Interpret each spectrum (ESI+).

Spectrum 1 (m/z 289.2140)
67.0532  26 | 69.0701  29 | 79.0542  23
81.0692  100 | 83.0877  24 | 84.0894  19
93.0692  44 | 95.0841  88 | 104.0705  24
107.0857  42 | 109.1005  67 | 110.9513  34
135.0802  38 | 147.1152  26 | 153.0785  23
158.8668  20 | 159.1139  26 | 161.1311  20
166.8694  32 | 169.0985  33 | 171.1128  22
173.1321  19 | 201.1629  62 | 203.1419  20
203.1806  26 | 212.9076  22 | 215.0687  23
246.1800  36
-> Small ions: 173.1321 C13H17+, 109.1005 C8H13+, 107.0857 C8H11+, 104.0705 C4H10NO2+, 81.0692 C6H9+, 79.0542 C6H7+, 69.0701 C5H9+. Formula: undetermined. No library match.

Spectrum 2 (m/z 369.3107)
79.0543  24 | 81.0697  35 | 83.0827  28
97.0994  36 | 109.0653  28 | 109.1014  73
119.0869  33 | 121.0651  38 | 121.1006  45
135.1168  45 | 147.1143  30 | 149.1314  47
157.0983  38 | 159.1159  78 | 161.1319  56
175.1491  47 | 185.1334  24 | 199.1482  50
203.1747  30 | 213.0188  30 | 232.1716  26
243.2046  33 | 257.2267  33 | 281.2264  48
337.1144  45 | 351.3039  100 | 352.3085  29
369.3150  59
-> Small ions: 161.1319 C12H17+, 135.1168 C10H15+, 121.1006 C9H13+, 109.1014 C8H13+, 109.0653 C7H9O+, 81.0697 C6H9+, 79.0543 C6H7+. Formula: undetermined. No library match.

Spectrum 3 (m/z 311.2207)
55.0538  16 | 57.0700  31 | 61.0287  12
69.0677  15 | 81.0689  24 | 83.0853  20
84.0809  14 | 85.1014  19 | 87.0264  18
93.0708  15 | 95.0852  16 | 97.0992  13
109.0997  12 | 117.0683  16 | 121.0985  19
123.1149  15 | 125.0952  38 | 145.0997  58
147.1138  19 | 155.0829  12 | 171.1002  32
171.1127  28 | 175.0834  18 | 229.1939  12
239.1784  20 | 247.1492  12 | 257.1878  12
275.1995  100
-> Neutral losses: 2 H2O to 275.1995, 3 H2O to 257.1878. Small ions: 95.0852 C7H11+, 93.0708 C7H9+, 85.1014 C6H13+, 84.0809 C5H10N+, 83.0853 C6H11+, 61.0287 C2H5O2+, 57.0700 C4H9+, 55.0538 C4H7+. Formula: undetermined. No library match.

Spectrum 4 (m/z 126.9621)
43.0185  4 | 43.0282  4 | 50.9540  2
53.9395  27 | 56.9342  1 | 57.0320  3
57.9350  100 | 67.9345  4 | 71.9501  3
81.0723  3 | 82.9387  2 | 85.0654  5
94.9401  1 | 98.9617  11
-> Reads as inorganic or metal-containing ion.

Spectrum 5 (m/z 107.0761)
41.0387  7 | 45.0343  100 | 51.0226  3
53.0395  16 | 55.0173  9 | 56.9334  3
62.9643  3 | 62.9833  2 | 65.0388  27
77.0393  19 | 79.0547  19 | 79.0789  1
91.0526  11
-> Formula: undetermined. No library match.

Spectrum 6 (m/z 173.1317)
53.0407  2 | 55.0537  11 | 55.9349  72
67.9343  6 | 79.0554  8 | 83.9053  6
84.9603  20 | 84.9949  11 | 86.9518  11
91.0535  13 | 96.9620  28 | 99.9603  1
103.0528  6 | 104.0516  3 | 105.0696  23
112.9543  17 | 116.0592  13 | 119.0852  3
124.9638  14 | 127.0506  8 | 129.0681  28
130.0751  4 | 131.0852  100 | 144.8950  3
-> Tentative composition C13H17+. A better scan would help confirm this. Some main peaks are unassigned, so the spectrum may be mixed.

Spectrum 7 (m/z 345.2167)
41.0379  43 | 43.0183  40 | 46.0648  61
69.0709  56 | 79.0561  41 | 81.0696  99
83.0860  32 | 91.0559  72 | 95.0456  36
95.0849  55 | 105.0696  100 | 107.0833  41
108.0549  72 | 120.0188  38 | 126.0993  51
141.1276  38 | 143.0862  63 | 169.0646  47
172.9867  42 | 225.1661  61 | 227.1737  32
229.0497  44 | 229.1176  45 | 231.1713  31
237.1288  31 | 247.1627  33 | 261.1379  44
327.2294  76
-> Small ions: 143.0862 C11H11+, 105.0696 C8H9+, 95.0849 C7H11+, 83.0860 C6H11+, 81.0696 C6H9+, 69.0709 C5H9+, 46.0648 C2H8N+, 43.0183 C2H3O+, 41.0379 C3H5+. Formula: undetermined. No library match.

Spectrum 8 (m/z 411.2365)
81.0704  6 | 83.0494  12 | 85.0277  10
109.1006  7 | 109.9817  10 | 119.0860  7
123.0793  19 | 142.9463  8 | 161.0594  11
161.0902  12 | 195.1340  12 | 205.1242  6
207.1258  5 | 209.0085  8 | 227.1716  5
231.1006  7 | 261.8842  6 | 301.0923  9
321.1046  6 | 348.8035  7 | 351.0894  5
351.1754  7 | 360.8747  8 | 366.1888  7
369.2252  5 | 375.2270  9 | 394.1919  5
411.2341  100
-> Neutral losses: C2H2O to 369.2252. Small ions: 119.0860 C9H11+, 109.1006 C8H13+, 81.0704 C6H9+. Formula: undetermined. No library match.

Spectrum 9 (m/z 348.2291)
43.0542  8 (C3H7+) | 46.0662  8 (C2H8N+) | 58.9602  5
80.0573  4 | 82.0640  15 (C5H8N+) | 95.0859  18 (C7H11+)
96.0806  8 (C6H10N+) | 107.0860  4 | 121.1006  6 (C9H13+)
123.1148  5 | 134.9898  5 | 137.1345  4
149.1333  9 (C11H17+) | 167.0430  5 | 169.0639  9
175.0733  6 | 179.0319  6 | 202.1043  5
223.0981  4 | 228.0555  7 | 235.0980  19
248.2342  7 | 250.2519  100 (C17H32N+ (H3PO4 lost)) | 251.2529  6
289.1133  4 | 303.1318  4 | 305.1773  31
330.2475  4
-> Tentative composition C17H35NO4P+.

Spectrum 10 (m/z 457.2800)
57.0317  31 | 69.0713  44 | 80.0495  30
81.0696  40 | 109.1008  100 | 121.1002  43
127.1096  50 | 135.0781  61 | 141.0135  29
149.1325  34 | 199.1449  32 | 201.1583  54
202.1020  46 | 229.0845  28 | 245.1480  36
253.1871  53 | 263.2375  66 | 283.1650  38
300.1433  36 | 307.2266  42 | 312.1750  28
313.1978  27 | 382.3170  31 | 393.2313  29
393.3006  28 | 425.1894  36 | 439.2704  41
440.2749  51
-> Neutral losses: H2O to 439.2704. Small ions: 149.1325 C11H17+, 109.1008 C8H13+, 81.0696 C6H9+, 80.0495 C5H6N+. Candidate ion formulas, none certain: C25H37N4O4+ (score 0.10, explains 81%). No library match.

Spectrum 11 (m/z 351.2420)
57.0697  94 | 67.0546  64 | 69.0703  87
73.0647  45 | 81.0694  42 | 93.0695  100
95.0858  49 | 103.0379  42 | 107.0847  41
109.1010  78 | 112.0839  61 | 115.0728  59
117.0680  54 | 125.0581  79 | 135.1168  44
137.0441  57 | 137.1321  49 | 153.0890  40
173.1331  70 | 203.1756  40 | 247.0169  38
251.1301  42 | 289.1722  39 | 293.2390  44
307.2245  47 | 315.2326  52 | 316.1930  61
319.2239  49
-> Small ions: 173.1331 C13H17+, 137.1321 C10H17+, 135.1168 C10H15+, 109.1010 C8H13+, 103.0379 C4H7O3+, 95.0858 C7H11+, 93.0695 C7H9+, 81.0694 C6H9+, 69.0703 C5H9+, 67.0546 C5H7+, 57.0697 C4H9+. Candidate ion formulas, none certain: C23H31N2O+ (score 0.38, explains 57%). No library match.

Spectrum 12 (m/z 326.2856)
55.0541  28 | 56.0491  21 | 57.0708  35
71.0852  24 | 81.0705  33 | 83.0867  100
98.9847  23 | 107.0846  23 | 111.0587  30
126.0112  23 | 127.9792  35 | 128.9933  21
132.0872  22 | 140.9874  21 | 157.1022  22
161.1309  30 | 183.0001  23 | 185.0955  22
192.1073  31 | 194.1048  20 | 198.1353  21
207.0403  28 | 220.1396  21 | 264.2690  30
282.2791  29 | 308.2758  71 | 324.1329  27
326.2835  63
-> Neutral losses: H2O to 308.2758. Small ions: 157.1022 C12H13+, 81.0705 C6H9+, 71.0852 C5H11+, 57.0708 C4H9+, 56.0491 C3H6N+, 55.0541 C4H7+. Formula: undetermined. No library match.

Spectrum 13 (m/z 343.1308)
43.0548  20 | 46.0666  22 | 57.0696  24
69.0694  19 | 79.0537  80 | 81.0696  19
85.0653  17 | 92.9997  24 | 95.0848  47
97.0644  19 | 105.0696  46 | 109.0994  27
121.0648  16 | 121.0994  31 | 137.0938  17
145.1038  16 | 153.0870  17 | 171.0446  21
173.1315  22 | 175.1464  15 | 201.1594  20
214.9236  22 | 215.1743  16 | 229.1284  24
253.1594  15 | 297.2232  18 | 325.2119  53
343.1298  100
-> Small ions: 105.0696 C8H9+, 85.0653 C5H9O+, 81.0696 C6H9+, 79.0537 C6H7+, 69.0694 C5H9+, 57.0696 C4H9+, 43.0548 C3H7+. Formula: undetermined. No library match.

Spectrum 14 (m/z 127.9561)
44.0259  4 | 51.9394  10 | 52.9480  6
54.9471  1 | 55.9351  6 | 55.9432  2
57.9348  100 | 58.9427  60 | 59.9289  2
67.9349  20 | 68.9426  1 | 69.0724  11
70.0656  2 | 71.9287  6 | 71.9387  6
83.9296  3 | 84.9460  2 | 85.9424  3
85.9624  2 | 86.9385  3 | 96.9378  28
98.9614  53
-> Reads as inorganic or metal-containing ion.

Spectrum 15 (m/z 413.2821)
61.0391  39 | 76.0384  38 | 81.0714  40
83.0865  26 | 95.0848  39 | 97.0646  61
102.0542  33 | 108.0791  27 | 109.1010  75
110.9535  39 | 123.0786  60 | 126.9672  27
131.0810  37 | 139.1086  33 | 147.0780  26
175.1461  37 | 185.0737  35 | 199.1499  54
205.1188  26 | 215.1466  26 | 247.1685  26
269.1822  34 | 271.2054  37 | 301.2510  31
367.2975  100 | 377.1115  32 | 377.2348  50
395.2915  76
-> Small ions: 131.0810 C5H11N2O2+, 109.1010 C8H13+, 102.0542 C4H8NO2+, 95.0848 C7H11+, 83.0865 C6H11+, 76.0384 C2H6NO2+. Formula: undetermined. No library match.

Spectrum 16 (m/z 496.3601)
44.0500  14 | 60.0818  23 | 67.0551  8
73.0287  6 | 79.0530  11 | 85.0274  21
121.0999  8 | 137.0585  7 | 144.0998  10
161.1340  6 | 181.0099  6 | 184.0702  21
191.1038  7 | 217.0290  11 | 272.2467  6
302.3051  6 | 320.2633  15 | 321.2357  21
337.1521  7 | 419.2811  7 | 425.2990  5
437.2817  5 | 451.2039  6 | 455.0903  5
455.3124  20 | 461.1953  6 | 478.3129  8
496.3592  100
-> Small ions: 73.0287 C3H5O2+, 67.0551 C5H7+, 60.0818 C3H10N+, 44.0500 C2H6N+. Formula: undetermined. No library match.

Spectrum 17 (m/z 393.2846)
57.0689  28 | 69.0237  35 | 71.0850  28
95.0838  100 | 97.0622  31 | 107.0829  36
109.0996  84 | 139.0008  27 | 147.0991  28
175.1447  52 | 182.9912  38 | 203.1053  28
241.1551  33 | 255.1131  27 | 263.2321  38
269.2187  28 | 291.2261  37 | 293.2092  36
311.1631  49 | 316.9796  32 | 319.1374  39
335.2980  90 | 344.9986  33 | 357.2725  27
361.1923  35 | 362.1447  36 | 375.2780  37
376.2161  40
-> Small ions: 71.0850 C5H11+, 57.0689 C4H9+. Formula: undetermined. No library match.

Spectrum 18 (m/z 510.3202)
45.0347  18 | 60.0570  16 | 83.0120  8 (C4H3O2+)
85.0843  9 | 87.0434  10 (C4H7O2+) | 104.1073  53 (C5H14NO+)
105.1082  8 | 114.0638  15 | 119.0858  10 (C9H11+)
155.9904  11 | 181.0134  6 (C8H5O5+) | 184.0717  100 (C5H15NO4P+)
184.1467  4 | 218.0269  4 | 223.0310  7
297.0853  11 | 334.2457  9 | 335.2518  4
379.1886  5 (C17H32O7P+) | 380.7682  5 | 389.2295  10 (C16H38O8P+)
439.2750  5 | 466.2715  4 | 469.2918  8 (C22H46O8P+ (C2H3N lost))
474.2961  5 (C24H45NO6P+ (2 H2O lost)) | 493.2251  7 | 493.2924  9 (C24H46O8P+ (NH3 lost))
510.3196  86 (C24H49NO8P+ (precursor))
-> Likely formula C24H48NO8P ([M+H]+, ion C24H49NO8P+). Class: Glycerophospholipids.

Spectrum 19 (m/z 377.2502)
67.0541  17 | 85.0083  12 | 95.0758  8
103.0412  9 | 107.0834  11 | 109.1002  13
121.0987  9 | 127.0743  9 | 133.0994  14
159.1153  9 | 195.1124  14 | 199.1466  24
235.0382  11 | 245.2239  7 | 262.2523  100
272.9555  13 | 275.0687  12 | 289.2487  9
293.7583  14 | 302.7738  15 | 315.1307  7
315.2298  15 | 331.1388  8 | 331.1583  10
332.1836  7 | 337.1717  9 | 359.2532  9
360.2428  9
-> Small ions: 67.0541 C5H7+. Formula: undetermined. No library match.

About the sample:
Source: Homo sapiens
Acquired on: 6545 Q-TOF LC/MS
Project: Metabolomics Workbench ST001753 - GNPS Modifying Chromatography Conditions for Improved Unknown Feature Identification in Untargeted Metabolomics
